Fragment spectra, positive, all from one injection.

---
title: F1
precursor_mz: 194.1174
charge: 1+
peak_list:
  58.0656: 0.163  # C3H8N+
  70.0655: 0.226  # C4H8N+
  79.0551: 0.020  # C6H7+
  81.0708: 0.042  # C6H9+
  91.0553: 0.053  # C7H7+
  93.0699: 0.117  # C7H9+
  95.0865: 0.044  # C7H11+ (C4H5NO2 lost)
  99.0449: 0.019  # C5H7O2+ (C6H9N lost)
  105.0711: 0.066  # C8H9+ (C3H7NO2 lost)
  107.0504: 0.045  # C7H7O+ (C4H9NO lost)
  107.0856: 0.105  # C8H11+ (C3H5NO2 lost)
  108.0810: 0.156  # C7H10N+ (C4H6O2 lost)
  111.0444: 0.023  # C6H7O2+ (C5H9N lost)
  119.0866: 0.019  # C9H11+ (C2H5NO2 lost)
  121.1028: 0.114
  131.0858: 0.079  # C10H11+ (CH5NO2 lost)
  133.1032: 0.071
  135.0443: 0.466  # C8H7O2+ (C3H9N lost)
  135.0824: 0.045
  135.1181: 0.032  # C10H15+ (CHNO2 lost)
  136.0493: 0.057
  136.0689: 0.036
  149.0622: 0.038
  149.0963: 0.281  # C10H13O+ (CH3NO lost)
  149.9630: 0.022
  164.1007: 0.055
  172.1127: 0.225
  177.0571: 0.040
  177.0935: 0.060
  194.1180: 1.000  # precursor
Result: Likely formula C11H15NO2 ([M+H]+, ion C11H16NO2+). RT 147 s.
Possible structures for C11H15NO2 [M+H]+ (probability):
- 0.06 1,3-Benzodioxolylbutanamine, CCC(N)Cc1ccc2c(c1)OCO2
- 0.06 2-amino-2-(4-propan-2-ylphenyl)acetic acid, CC(C)c1ccc(C(N)C(=O)O)cc1
- 0.88 something else

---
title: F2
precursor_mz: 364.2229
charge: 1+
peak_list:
  70.0655: 0.140  # C4H8N+
  72.0811: 1.000  # C4H10N+
  73.0844: 0.041
  81.0701: 0.042  # C6H9+
  84.0809: 0.041  # C5H10N+
  86.0966: 0.285  # C5H12N+
  93.0700: 0.043  # C7H9+
  95.0856: 0.044  # C7H11+
  107.0857: 0.041  # C8H11+
  110.0718: 0.041  # C5H8N3+
  119.0858: 0.048  # C9H11+
  120.0811: 0.185  # C8H10N+
  126.0222: 0.124
  136.0760: 0.054  # C8H10NO+
  166.0864: 0.099  # C9H12NO2+
  171.1494: 0.693  # C9H19N2O+
  172.1530: 0.080
  199.1446: 0.328  # C10H19N2O2+
  207.1136: 0.087  # C11H15N2O2+
  221.1573: 0.045
  241.1590: 0.085  # C17H21O+
  253.1574: 0.075
  265.1562: 0.080  # C14H21N2O3+ (C5H9NO lost)
  283.1736: 0.055
  301.1801: 0.057
  329.1795: 0.051
  347.1908: 0.058
Result: [M+H]+ of C19H29N3O4; probably Val-Val-Phe, CC(C)C(N)C(=O)NC(C(=O)NC(Cc1ccccc1)C(=O)O)C(C)C or a near isomer. Class: Polypeptides. RT 144 s.
Possible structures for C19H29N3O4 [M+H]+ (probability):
- 0.72 Val-Val-Phe, CC(C)C(N)C(=O)NC(C(=O)NC(Cc1ccccc1)C(=O)O)C(C)C
- 0.28 something else

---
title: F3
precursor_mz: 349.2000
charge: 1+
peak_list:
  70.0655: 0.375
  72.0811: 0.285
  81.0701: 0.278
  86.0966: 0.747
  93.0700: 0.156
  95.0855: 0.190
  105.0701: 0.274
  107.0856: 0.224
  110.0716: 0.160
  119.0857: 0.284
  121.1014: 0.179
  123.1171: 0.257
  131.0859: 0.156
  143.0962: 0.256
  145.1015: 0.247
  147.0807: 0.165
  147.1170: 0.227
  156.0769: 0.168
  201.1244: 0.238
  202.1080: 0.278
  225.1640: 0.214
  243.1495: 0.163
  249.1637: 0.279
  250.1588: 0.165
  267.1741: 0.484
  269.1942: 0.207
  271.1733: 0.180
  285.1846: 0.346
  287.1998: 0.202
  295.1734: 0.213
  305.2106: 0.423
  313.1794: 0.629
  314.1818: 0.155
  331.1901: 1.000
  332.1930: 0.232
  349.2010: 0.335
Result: Mass differences fit H2O to 331.1901, 2 H2O to 313.1794, CO2 to 305.2106, CH2O2 + H2O to 285.1846. Small ions: 147.1170 C11H15+, 145.1015 C11H13+, 131.0859 C10H11+, 123.1171 C9H15+, 121.1014 C9H13+, 119.0857 C9H11+, 107.0856 C8H11+, 105.0701 C8H9+, 95.0855 C7H11+, 93.0700 C7H9+, 86.0966 C5H12N+, 81.0701 C6H9+, 72.0811 C4H10N+, 70.0655 C4H8N+. Possible markers: 86.0966 (leucine or isoleucine immonium), 70.0655 (proline immonium). RT 145 s.

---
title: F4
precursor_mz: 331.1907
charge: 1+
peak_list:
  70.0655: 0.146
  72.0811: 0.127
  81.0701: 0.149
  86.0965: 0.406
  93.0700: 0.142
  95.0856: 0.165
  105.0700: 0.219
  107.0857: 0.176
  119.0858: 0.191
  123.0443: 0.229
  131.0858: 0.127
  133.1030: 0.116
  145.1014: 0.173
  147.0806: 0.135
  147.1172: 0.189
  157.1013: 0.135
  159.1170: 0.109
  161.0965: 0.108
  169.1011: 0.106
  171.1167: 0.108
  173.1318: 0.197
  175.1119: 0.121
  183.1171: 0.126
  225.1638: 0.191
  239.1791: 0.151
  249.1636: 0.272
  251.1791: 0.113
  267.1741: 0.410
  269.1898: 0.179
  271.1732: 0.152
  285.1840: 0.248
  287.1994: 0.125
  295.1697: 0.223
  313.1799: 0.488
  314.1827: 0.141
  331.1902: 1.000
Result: Mass differences fit H2O to 313.1799, 2 H2O to 295.1697, CH2O2 to 285.1840, CH2O2 + H2O to 267.1741. Small ions: 171.1167 C13H15+, 169.1011 C13H13+, 159.1170 C12H15+, 157.1013 C12H13+, 147.1172 C11H15+, 145.1014 C11H13+, 131.0858 C10H11+, 119.0858 C9H11+, 107.0857 C8H11+, 105.0700 C8H9+, 95.0856 C7H11+, 93.0700 C7H9+, 86.0965 C5H12N+, 81.0701 C6H9+, 72.0811 C4H10N+, 70.0655 C4H8N+. Possible markers: 86.0965 (leucine or isoleucine immonium), 70.0655 (proline immonium). RT 144 s.

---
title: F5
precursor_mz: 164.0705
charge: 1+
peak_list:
  73.0651: 0.043
  116.9662: 0.087
  120.0810: 0.191  # C8H10N+ (CO2 lost)
  136.0760: 1.000  # C8H10NO+ (CO lost)
  137.0797: 0.115
  139.9825: 0.150
  141.9788: 0.071
  142.9673: 0.054
  164.0706: 0.306  # precursor
Result: Tentatively Tyrosine, NC(Cc1ccc(O)cc1)C(=O)O or a related isomer (C9H11NO3, [M+H-H2O]+). RT 146 s.
Possible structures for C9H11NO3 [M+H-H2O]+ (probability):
- 0.07 Tyrosine, NC(Cc1ccc(O)cc1)C(=O)O
- 0.03 3-Hydroxyphenylalanine, NC(Cc1cccc(O)c1)C(=O)O
- 0.90 something else

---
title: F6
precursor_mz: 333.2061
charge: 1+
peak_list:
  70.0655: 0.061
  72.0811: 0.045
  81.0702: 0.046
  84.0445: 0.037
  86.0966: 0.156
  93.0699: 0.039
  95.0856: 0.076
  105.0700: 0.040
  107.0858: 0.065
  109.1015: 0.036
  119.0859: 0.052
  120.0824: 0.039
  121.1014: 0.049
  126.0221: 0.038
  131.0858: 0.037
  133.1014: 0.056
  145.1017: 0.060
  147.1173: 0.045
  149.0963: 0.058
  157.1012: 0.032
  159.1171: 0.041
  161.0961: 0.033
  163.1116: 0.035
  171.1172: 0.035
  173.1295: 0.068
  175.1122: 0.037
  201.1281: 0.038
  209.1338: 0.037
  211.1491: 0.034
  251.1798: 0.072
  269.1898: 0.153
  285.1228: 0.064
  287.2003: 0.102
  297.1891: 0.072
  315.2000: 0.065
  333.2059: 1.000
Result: Mass differences fit CH2O2 to 287.2003, CH2O2 + H2O to 269.1898. Small ions: 171.1172 C13H15+, 159.1171 C12H15+, 157.1012 C12H13+, 147.1173 C11H15+, 145.1017 C11H13+, 133.1014 C10H13+, 131.0858 C10H11+, 121.1014 C9H13+, 119.0859 C9H11+, 109.1015 C8H13+, 107.0858 C8H11+, 105.0700 C8H9+, 95.0856 C7H11+, 93.0699 C7H9+, 86.0966 C5H12N+, 84.0445 C4H6NO+, 81.0702 C6H9+, 72.0811 C4H10N+, 70.0655 C4H8N+. Possible markers: 86.0966 (leucine or isoleucine immonium), 84.0445 (glutamate or glutamine fragment), 70.0655 (proline immonium). RT 144 s.

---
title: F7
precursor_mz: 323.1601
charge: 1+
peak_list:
  124.0759: 0.186  # C7H10NO+
  136.0760: 0.089  # C8H10NO+
  164.0706: 1.000  # C9H10NO2+
  165.0742: 0.078
  182.0815: 0.829  # C9H12NO3+
  183.0849: 0.071
Result: Best ion formula, uncertain: C16H23N2O5+. RT 144 s.

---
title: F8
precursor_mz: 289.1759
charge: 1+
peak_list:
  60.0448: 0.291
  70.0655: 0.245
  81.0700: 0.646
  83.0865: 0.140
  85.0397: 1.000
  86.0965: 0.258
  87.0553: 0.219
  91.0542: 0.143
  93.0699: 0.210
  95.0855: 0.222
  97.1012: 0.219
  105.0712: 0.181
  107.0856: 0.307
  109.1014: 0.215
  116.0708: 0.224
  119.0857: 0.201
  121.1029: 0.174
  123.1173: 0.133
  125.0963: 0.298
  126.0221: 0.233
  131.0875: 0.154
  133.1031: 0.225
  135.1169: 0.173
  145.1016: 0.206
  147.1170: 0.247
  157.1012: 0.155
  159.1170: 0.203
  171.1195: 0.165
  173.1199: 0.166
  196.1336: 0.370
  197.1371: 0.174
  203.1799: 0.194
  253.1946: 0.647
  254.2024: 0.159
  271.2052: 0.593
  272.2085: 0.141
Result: Mass differences fit C8H13NO5 to 86.0965. Small ions: 147.1170 C11H15+, 145.1016 C11H13+, 135.1169 C10H15+, 123.1173 C9H15+, 119.0857 C9H11+, 116.0708 C5H10NO2+, 109.1014 C8H13+, 107.0856 C8H11+, 105.0712 C8H9+, 97.1012 C7H13+, 95.0855 C7H11+, 93.0699 C7H9+, 91.0542 C7H7+, 87.0553 C3H7N2O+, 86.0965 C5H12N+, 85.0397 C3H5N2O+, 83.0865 C6H11+, 81.0700 C6H9+, 70.0655 C4H8N+, 60.0448 C2H6NO+. Possible markers: 86.0965 (leucine or isoleucine immonium), 70.0655 (proline immonium). RT 148 s.

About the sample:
Organism: Mus musculus
MS platform: Q Exactive
Method: RPLC positive mode Q Exactive
Time: age 10.5 weeks
Treatment: air (control)
Material: feces
Health: healthy
Genotype: Ldlr knockout
Medium: high-fat diet
Title: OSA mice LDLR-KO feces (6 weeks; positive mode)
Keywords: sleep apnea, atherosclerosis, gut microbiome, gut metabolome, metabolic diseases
